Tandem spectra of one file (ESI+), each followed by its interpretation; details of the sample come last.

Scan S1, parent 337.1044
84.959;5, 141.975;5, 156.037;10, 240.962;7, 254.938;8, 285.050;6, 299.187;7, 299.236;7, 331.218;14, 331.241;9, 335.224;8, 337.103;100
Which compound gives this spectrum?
Tentative composition C18H18NaO5+. Another ion of the same compound would help confirm this. RT 0.6 min.

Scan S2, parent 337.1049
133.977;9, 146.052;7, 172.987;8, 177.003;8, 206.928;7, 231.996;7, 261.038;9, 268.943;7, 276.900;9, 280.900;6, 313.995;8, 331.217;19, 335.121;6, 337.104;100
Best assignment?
The ion is C18H18NaO5+. Another ion of the same compound would help confirm this. RT 1.8 min.

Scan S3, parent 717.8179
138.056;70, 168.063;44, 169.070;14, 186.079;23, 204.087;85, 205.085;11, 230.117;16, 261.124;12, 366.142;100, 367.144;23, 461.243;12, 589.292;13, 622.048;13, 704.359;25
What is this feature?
Low-mass fragments fit 138.056 C7H8NO2+. RT 2.0 min.

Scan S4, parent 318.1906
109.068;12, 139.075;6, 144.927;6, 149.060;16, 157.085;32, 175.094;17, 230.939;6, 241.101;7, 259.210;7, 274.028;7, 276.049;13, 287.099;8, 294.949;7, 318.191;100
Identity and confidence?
The ion is C15H28NO6+. This scan alone may not settle the call. RT 2.1 min.

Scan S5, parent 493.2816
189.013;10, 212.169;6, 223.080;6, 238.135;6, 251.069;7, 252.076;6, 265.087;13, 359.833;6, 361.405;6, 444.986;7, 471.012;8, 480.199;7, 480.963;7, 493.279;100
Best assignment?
The ion is C28H37N4O4+. This scan alone may not settle the call. RT 2.4 min.

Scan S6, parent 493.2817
119.047;9, 129.040;8, 155.120;17, 201.084;9, 223.075;8 [C15H11O2+], 251.068;15, 265.088;35 [C17H13O3+], 299.027;7, 360.900;7, 415.998;9, 439.280;10, 464.253;16 [C27H34N3O4+ (loss of CH3N)], 469.179;8, 493.280;100 [C28H37N4O4+ precursor]
Identity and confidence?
Tentatively O=C1C2c3cc(ccc3OC2c2ccc(O)cc2)C2CC(O)=NCCCN1CCCCNCCCN2 or a related isomer (C28H36N4O4, [M+H]+). This scan alone may not settle the call. RT 2.5 min.
Possible structures for C28H36N4O4 [M+H]+ (probability): O=C1C2c3cc(ccc3OC2c2ccc(O)cc2)C2CC(O)=NCCCN1CCCCNCCCN2: 38%; O=C1CC2NCCCNCCCCN(CCCN1)C(=O)C1c3c(cccc32)OC1c1ccc(O)cc1: 11%; O=C1CC2NCCCNCCCCN(CCCN1)C(=O)C=Cc1ccc(O)c(c1)Oc1ccc2cc1: 5%; not listed: 46%

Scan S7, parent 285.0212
92.048;17 [C6H6N+], 96.087;6, 99.083;7, 109.046;8, 155.989;8, 156.012;100 [C6H6NO2S+], 157.018;7, 158.007;10, 165.170;10, 180.076;9 [C8H10N3O2+], 215.902;9, 243.028;7, 245.015;8 [C9H10ClN2O2S+ (loss of CN2)], 285.020;15 [C10H10ClN4O2S+ precursor]
Identity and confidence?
Likely Sulfaclozine, Nc1ccc(S(=O)(=O)Nc2cncc(Cl)n2)cc1 or a close isomer (C10H9ClN4O2S, [M+H]+). RT 2.5 min.
Possible structures for C10H9ClN4O2S [M+H]+ (probability): Sulfaclozine, Nc1ccc(S(=O)(=O)Nc2cncc(Cl)n2)cc1: 39%; Sulfachloropyridazine, Nc1ccc(S(=O)(=O)Nc2ccc(Cl)nn2)cc1: 37%; not listed: 24%

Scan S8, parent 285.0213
92.051;9, 108.044;19 [C6H6NO+], 109.054;11, 121.027;6, 130.020;12, 132.960;5, 156.011;100 [C6H6NO2S+ from *S(=O)(=O)c1ccc(N)cc1], 157.018;23 [C4H5N4OS+], 163.139;6, 195.035;6, 197.071;5, 198.059;7, 260.925;6, 285.020;94 [C10H10ClN4O2S+ precursor]
Best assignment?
Likely Sulfachloropyridazine, Nc1ccc(S(=O)(=O)Nc2ccc(Cl)nn2)cc1 (C10H9ClN4O2S, [M+H]+). Class: Benzene and substituted derivatives. RT 2.5 min.
Possible structures for C10H9ClN4O2S [M+H]+ (probability): Sulfachloropyridazine, Nc1ccc(S(=O)(=O)Nc2ccc(Cl)nn2)cc1: 86%; Sulfaclozine, Nc1ccc(S(=O)(=O)Nc2cncc(Cl)n2)cc1: 4%; not listed: 10%

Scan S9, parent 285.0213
92.048;10 [C6H6N+ from *c1ccc(N)cc1], 108.044;16 [C6H6NO+], 156.011;100 [C6H6NO2S+ from *S(=O)(=O)c1ccc(N)cc1], 285.021;58 [C10H10ClN4O2S+ precursor]
Best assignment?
Likely Sulfachloropyridazine, Nc1ccc(S(=O)(=O)Nc2ccc(Cl)nn2)cc1 (C10H9ClN4O2S, [M+H]+). RT 2.5 min.
Possible structures for C10H9ClN4O2S [M+H]+ (probability): Sulfachloropyridazine, Nc1ccc(S(=O)(=O)Nc2ccc(Cl)nn2)cc1: 88%; Sulfaclozine, Nc1ccc(S(=O)(=O)Nc2cncc(Cl)n2)cc1: 4%; not listed: 8%

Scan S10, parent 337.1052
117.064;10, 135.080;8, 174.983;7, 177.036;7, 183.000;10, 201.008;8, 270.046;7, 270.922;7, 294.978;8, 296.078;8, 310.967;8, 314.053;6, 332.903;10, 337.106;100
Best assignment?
The ion is C18H18NaO5+. Another ion of the same compound would help confirm this. RT 2.7 min.

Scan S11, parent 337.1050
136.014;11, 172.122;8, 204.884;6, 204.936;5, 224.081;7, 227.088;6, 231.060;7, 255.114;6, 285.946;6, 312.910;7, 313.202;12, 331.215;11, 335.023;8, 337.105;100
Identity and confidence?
The ion is C18H18NaO5+. Another ion of the same compound would help confirm this. RT 2.9 min.

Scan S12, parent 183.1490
113.962;9, 115.965;7, 119.960;8, 131.974;9, 141.071;9, 141.963;7, 156.116;8, 156.139;100 [C9H18NO+ (loss of HCN)], 157.104;5, 159.971;29, 174.980;6, 183.148;48 [C10H19N2O+ precursor]
Identity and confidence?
C10H19N2O+; most likely C10H18N2O as [M+H]+. No structure assigned. This scan alone may not settle the call. RT 3.0 min.

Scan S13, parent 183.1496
97.967;4, 141.958;6, 156.112;5, 156.140;100 [C9H18NO+ (loss of HCN)], 157.004;5, 157.141;6, 159.974;15, 161.097;10, 177.976;5, 183.148;53 [C10H19N2O+ precursor]
Annotation?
C10H19N2O+; most likely C10H18N2O as [M+H]+. No structure assigned. RT 3.0 min.

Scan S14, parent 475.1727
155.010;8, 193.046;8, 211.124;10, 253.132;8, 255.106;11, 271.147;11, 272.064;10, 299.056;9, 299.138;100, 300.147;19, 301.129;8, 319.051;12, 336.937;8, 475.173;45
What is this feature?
Precursor loses C6H8O6 to 299.138. RT 3.4 min.

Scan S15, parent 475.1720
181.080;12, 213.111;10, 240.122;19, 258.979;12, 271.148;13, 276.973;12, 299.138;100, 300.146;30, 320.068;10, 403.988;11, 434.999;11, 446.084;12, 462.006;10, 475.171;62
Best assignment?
Precursor loses C6H8O6 to 299.138. RT 3.4 min.

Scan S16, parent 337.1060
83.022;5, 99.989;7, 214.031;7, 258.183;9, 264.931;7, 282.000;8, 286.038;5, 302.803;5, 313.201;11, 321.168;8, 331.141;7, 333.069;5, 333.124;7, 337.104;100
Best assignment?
Tentative composition C18H18NaO5+. Another ion of the same compound would help confirm this. RT 3.5 min.

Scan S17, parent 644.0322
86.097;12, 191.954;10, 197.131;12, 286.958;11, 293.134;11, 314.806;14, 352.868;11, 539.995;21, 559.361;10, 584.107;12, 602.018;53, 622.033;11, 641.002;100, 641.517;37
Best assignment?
Precursor loses C2H2O to 602.018. Low-mass fragments fit 86.097 C5H12N+. RT 3.5 min.

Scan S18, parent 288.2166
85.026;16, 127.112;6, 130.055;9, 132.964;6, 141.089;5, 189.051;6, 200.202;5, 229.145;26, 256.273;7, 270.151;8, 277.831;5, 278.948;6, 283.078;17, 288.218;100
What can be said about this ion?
The ion is C15H30NO4+. RT 3.6 min.

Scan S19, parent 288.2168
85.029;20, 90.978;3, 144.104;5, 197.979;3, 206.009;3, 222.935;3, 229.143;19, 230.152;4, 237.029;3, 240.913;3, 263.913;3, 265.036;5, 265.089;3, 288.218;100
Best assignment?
The ion is C15H30NO4+. RT 3.6 min.

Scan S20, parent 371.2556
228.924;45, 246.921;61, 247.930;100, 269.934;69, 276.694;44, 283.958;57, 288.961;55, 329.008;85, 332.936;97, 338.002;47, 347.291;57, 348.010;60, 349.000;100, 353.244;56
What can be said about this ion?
The ion is C24H35O3+. This scan alone may not settle the call. Some main peaks are unassigned, so the spectrum may be mixed. RT 3.9 min.

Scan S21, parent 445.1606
169.062;7 [C7H9N2O3+], 175.071;6 [C6H11N2O4+], 267.051;6 [C12H11O7+], 268.062;7 [C15H10NO4+], 321.077;13 [C19H13O5+], 367.083;7 [C20H15O7+ (loss of C2H10N2O)], 392.110;7, 400.141;5 [C21H22NO7+ (loss of CH3NO)], 410.084;6, 410.121;8 [C22H20NO7+ (loss of H2O + NH3)], 428.135;100 [C22H22NO8+ (loss of NH3)], 429.137;32, 430.136;10, 445.161;51 [C22H25N2O8+ precursor]
Annotation?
Tentative composition C22H25N2O8+. RT 3.9 min.

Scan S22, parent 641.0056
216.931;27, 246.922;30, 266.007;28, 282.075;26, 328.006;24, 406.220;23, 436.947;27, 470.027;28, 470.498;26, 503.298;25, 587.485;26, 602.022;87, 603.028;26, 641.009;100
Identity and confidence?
Not annotated. RT 3.9 min.

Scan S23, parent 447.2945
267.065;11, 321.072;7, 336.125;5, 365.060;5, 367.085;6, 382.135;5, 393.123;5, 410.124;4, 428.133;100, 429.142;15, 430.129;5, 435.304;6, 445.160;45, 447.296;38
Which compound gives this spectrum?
Tentative composition C21H44NaO8+. Another ion of the same compound would help confirm this. Some main peaks are unassigned, so the spectrum may be mixed. RT 3.9 min.

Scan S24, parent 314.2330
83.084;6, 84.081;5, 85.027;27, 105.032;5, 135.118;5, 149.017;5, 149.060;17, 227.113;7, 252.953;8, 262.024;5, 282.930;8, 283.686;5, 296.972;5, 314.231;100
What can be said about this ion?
Tentative composition C17H32NO4+. RT 4.0 min.

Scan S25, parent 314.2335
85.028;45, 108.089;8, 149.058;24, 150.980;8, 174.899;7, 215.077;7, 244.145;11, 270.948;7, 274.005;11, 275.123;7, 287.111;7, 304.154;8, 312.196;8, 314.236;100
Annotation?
Low-mass fragments fit 85.028 C4H5O2+. RT 4.0 min.

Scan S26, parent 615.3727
199.152;13, 225.929;12, 253.190;13, 349.289;15, 367.302;23, 385.308;96 [C26H41O2+], 386.314;46, 403.323;100 [C26H43O3+], 404.337;12, 405.332;16, 561.346;14 [C32H49O8+ (loss of 3 H2O)], 562.337;14, 579.357;13 [C32H51O9+ (loss of 2 H2O)], 580.352;19
Best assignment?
C32H55O11+; most likely C32H54O11 as [M+H]+. No structure assigned. RT 4.1 min.

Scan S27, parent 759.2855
239.118;11 [C15H15N2O+], 269.134;9, 271.111;11, 297.123;56 [C17H17N2O3+], 298.131;23 [C14H20NO6+], 299.142;23 [C22H19O+], 451.218;9, 473.156;13, 475.176;15, 583.259;57, 584.256;17, 585.258;19, 755.459;10, 759.283;100 [C39H43N4O12+ precursor]
Identity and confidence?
C39H43N4O12+; most likely C39H42N4O12 as [M+H]+. No structure assigned. This scan alone may not settle the call. RT 4.3 min.

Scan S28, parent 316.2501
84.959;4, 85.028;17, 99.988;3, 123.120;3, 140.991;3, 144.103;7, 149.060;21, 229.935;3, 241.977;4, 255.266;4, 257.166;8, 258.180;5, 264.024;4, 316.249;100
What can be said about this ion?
Tentative composition C17H34NO4+. RT 4.3 min.

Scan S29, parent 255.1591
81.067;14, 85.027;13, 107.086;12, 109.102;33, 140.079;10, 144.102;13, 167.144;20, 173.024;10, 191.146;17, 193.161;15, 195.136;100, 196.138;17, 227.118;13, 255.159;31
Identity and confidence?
Tentative composition C14H23O4+. Some main peaks are unassigned, so the spectrum may be mixed. RT 4.3 min.

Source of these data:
Species: Homo sapiens
Instrument: impact
Time: day 12
Material: feces
Clinical group: healthy
Method: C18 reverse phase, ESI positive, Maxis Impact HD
Extract: ethanol-water (9:1)
Project: Malawi Legume Study
